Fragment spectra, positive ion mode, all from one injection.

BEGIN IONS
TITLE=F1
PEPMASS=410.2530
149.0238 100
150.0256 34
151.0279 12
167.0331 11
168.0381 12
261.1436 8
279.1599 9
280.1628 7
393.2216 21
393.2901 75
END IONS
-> Ion formula probably C22H36NO6+. Observed at 251 s.

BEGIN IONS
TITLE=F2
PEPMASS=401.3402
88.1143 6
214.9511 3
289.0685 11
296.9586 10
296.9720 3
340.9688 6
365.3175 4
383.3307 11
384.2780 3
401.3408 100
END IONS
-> Losses from the precursor: H2O to 383.3307. Ion formula probably C27H45O2+. Observed at 229 s.

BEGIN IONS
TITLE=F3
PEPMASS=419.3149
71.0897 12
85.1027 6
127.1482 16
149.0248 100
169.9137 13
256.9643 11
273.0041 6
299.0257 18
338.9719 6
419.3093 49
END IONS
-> The ion is C26H43O4+. This scan alone may not settle the call. Much of the strong signal is not assigned to this ion. Observed at 264 s.

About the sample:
Sample metadata: run type: pooled QC
Data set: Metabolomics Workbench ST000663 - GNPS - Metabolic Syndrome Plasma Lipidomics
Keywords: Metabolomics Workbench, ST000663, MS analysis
